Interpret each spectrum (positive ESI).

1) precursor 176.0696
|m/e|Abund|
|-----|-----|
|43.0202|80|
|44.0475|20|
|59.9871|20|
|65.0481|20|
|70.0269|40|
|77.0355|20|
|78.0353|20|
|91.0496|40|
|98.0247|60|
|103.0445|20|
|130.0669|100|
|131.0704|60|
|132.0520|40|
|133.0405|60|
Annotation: Tentative composition C10H10NO2+. This scan alone may not settle the call. Some main peaks are unassigned, so the spectrum may be mixed. Retention time: 2.2 min.

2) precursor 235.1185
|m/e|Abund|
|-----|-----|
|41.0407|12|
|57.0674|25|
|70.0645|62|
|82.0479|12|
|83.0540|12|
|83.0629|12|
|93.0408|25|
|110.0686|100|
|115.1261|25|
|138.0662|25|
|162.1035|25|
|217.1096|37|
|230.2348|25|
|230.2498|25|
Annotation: The ion is C11H15N4O2+. Some main peaks are unassigned, so the spectrum may be mixed. Retention time: 2.3 min.

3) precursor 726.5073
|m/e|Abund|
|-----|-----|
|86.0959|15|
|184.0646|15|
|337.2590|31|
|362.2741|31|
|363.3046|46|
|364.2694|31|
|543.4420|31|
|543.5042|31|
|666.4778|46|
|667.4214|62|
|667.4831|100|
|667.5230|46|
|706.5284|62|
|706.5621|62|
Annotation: Tentative composition C38H74NNaO8P+. This ion alone may not settle the call. Retention time: 2.2 min.

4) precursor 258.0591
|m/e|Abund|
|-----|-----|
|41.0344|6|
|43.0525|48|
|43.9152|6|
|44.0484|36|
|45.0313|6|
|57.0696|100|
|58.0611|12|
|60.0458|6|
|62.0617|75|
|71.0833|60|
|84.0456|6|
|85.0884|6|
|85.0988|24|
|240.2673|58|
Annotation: Low-mass fragments fit 84.0456 C4H6NO+, 57.0696 C4H9+, 44.0484 C2H6N+. The spectrum may be mixed. Retention time: 2.2 min.

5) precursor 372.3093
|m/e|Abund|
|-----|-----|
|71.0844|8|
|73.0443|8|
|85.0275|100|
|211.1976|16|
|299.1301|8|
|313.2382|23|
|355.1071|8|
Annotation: Tentative composition C21H42NO4+. Class: Fatty Acyls. Confidence 0.88. Retention time: 2.2 min.
Fragment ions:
  313.2382 = C18H33O4+ (loss of C3H9N)
  85.0275 = C4H5O2+
  71.0844 = C5H11+

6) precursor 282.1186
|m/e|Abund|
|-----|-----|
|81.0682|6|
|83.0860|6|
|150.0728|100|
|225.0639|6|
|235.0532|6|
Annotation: Tentative composition C11H16N5O4+. Some main peaks are unassigned, so the spectrum may be mixed. Retention time: 2.2 min.

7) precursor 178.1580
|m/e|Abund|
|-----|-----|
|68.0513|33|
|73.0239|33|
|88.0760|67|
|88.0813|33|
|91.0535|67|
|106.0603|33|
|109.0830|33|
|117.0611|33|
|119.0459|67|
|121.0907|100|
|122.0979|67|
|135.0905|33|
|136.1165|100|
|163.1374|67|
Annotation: The ion is C12H20N+. This scan alone may not settle the call. Some main peaks are unassigned, so the spectrum may be mixed. The spectrum may be mixed. Retention time: 2.3 min.

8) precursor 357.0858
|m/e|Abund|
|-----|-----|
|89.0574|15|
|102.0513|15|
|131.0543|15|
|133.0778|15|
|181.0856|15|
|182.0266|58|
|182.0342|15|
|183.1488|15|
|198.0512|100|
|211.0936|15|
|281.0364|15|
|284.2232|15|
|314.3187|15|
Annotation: [M+Na]+ of C16H18N2O4S; probably Penicillin G, CC1(C)SC2C(NC(=O)Cc3ccccc3)C(=O)N2C1C(=O)O or a near isomer. Class: Peptidomimetics. This scan alone may not settle the call. Confidence 0.83. Retention time: 2.2 min.
Fragment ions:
  198.0512 = C10H9NNaO2+
  182.0266 = C8H8NO2S+
  181.0856 = C10H13O3+
Chance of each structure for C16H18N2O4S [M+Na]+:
  Penicillin G, CC1(C)SC2C(NC(=O)Cc3ccccc3)C(=O)N2C1C(=O)O (0.83)
  benzylpenillic acid, CC1(C)SC2C(C(=O)O)N=C(Cc3ccccc3)N2C1C(=O)O (0.03)
  none of these (0.14)

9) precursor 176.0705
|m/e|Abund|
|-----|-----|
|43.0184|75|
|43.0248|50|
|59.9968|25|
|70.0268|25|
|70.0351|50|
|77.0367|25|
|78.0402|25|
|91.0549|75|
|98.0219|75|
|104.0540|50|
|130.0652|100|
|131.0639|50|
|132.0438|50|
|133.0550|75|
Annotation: Tentative composition C10H10NO2+. Possibly formed in the source. Some main peaks are unassigned, so the spectrum may be mixed. Retention time: 2.2 min.

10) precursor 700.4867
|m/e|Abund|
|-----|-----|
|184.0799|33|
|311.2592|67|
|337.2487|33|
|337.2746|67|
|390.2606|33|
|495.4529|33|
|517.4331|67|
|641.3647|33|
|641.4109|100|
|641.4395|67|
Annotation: Tentative composition C36H72NNaO8P+. Class: Glycerophospholipids. Confidence 0.82. Retention time: 2.2 min.
Fragment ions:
  641.4109 = C33H63NaO8P+ (loss of C3H9N)
  337.2746 = C21H37O3+
  311.2592 = C19H35O3+

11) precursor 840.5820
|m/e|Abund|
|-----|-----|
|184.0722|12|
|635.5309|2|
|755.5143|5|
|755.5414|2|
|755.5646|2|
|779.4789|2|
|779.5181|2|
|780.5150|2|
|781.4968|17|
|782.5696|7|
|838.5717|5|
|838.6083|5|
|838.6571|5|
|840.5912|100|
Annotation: Tentative composition C48H84NNaO7P+. This ion alone may not settle the call. Retention time: 2.3 min.

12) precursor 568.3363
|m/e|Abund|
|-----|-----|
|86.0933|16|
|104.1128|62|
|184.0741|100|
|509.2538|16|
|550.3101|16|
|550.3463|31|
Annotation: The ion is C30H51NO7P+. This scan alone may not settle the call. Retention time: 2.2 min.

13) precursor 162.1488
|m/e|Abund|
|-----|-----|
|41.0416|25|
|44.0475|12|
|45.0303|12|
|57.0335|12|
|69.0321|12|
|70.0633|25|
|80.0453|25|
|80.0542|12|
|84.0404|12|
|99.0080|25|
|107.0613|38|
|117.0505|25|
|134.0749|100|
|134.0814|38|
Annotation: No annotation. The spectrum may be mixed. Retention time: 2.2 min.

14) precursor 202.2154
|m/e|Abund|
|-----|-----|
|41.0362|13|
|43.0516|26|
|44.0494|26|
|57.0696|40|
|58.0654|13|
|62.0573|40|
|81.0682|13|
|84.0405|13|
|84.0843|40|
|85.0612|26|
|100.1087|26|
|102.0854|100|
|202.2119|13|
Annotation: The ion is C12H28NO+. This scan alone may not settle the call. Some main peaks are unassigned, so the spectrum may be mixed. Retention time: 2.2 min.

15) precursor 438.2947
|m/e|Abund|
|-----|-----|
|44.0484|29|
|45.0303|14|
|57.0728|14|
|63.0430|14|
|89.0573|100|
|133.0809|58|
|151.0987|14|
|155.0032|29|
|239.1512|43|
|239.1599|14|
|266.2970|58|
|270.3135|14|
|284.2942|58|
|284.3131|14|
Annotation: The ion is C21H45NO6P+. This scan alone may not settle the call. The spectrum may be mixed. Retention time: 2.3 min.

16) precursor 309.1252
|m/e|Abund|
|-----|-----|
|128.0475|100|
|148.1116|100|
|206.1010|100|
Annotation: Tentatively benzylpenilloic acid, CC1(C)SC(CNC(=O)Cc2ccccc2)NC1C(=O)O (C15H20N2O3S, [M+H]+). This scan alone may not settle the call. Confidence 0.63. Retention time: 2.2 min.
Fragment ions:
  206.1010 = C12H16NS+
  148.1116 = C10H14N+
Chance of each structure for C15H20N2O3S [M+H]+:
  benzylpenilloic acid, CC1(C)SC(CNC(=O)Cc2ccccc2)NC1C(=O)O (0.63)
  none of these (0.37)

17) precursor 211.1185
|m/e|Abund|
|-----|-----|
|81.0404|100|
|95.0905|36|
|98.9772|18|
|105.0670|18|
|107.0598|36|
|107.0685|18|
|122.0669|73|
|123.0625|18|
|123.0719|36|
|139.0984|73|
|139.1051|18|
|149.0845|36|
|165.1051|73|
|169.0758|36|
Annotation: The ion is C9H15N4O2+. This scan alone may not settle the call. Some main peaks are unassigned, so the spectrum may be mixed. Retention time: 2.3 min.

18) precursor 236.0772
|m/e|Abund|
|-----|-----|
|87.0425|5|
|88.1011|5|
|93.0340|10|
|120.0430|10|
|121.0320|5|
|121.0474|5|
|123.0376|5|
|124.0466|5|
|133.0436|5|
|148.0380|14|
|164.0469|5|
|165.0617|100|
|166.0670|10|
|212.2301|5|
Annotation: Ranked ion formulas (unconfirmed): C9H18NO2S2+ (61% of fragment height). Retention time: 2.2 min.

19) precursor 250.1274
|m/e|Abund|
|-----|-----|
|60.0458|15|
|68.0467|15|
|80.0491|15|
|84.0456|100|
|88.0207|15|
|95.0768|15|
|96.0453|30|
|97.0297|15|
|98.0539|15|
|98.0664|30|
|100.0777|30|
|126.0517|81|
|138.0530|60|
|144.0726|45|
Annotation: Tentative composition C10H20NO6+. Retention time: 2.3 min.

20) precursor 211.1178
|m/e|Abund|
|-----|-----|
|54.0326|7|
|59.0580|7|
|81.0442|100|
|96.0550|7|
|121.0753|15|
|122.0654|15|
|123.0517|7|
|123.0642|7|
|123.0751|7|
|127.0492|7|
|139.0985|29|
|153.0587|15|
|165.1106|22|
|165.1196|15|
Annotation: Ion C9H15N4O2+, likely [M+H]+ of C9H14N4O2; structure open. Class: Diazines. This scan alone may not settle the call. Confidence 0.91. Retention time: 2.2 min.
Fragment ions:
  139.0985 = C6H11N4+ (loss of C3H4O2)
  127.0492 = C5H7N2O2+ (loss of C4H8N2)
  121.0753 = C7H9N2+ (loss of C2H6N2O2)
  96.0550 = C4H6N3+
  81.0442 = C4H5N2+
  54.0326 = C3H4N+
Chance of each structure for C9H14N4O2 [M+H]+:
  Cc1ncc(CNC(=O)C(C)O)c(N)n1 (in silico) (0.17)
  none of these (0.83)

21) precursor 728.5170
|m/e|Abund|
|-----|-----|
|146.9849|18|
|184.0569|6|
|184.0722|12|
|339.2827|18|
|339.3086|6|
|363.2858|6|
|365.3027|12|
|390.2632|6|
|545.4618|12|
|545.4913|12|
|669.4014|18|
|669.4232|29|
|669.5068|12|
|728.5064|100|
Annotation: The ion is C38H76NNaO8P+. Class: Glycerophospholipids. This ion alone may not settle the call. Confidence 0.98. Retention time: 2.2 min.
Fragment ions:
  184.0569 = C6H11NNaO4+
  146.9849 = C4H4O4P+

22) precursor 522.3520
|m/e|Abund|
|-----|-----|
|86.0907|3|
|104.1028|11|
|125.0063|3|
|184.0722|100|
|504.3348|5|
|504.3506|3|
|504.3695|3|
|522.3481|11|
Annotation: The ion is C26H53NO7P+. Class: Glycerophospholipids. This scan alone may not settle the call. Confidence 0.98. Retention time: 2.2 min.
Fragment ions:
  184.0722 = C5H15NO4P+

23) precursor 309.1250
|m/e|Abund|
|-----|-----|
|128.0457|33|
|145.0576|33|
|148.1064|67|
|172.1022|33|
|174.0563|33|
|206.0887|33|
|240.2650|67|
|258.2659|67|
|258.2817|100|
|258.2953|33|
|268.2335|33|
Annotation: Tentative composition C15H21N2O3S+. This scan alone may not settle the call. Some main peaks are unassigned, so the spectrum may be mixed. Retention time: 2.3 min.

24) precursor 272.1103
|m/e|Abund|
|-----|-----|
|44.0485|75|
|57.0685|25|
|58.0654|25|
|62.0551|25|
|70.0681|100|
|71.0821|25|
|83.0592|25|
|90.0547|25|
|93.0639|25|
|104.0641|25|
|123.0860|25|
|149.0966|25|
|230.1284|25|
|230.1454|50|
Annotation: Tentative composition C10H19NNaO6+. This ion alone may not settle the call. The spectrum may be mixed. Retention time: 2.2 min.

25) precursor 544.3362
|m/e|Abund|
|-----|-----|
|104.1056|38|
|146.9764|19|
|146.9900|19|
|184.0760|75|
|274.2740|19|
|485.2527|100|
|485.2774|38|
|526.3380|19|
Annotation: The ion is C26H52NNaO7P+. This ion alone may not settle the call. Retention time: 2.2 min.

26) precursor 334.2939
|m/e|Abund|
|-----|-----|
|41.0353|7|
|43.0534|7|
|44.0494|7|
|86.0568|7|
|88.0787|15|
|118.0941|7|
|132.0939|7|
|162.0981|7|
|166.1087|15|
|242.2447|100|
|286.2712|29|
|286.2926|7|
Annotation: Low-mass fragments fit 44.0494 C2H6N+, 43.0534 C3H7+. Retention time: 2.2 min.

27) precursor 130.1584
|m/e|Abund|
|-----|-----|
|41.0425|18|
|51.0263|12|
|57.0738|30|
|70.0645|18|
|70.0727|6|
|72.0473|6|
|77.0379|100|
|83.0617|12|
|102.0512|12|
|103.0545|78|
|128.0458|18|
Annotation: Tentative composition C8H20N+. Some main peaks are unassigned, so the spectrum may be mixed. The spectrum may be mixed. Retention time: 2.2 min.

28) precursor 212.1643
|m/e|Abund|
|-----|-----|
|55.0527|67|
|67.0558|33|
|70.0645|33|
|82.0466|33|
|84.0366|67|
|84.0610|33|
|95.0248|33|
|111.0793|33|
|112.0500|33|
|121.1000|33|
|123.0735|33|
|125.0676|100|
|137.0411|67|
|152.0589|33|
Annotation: Tentative composition C12H22NO2+. This ion alone may not settle the call. Some main peaks are unassigned, so the spectrum may be mixed. Retention time: 2.2 min.

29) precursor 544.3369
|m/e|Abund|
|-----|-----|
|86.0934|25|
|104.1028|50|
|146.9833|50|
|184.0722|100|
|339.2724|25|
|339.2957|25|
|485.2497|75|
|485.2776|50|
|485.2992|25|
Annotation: Tentative composition C28H51NO7P+. This scan alone may not settle the call. Retention time: 2.2 min.

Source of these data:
Sample origin: Homo sapiens
Instrument: ABI Sciex 6600 TripleTOF
Sample: strain: PLC/PRF/5 (PLC) hepatocellular carcinoma cell line; material: Cultured cells; genotype: wild type; chromatography: HILIC; ACQUITY UPLC BEH Amide (100 x 2.1mm,1.7um)
Study: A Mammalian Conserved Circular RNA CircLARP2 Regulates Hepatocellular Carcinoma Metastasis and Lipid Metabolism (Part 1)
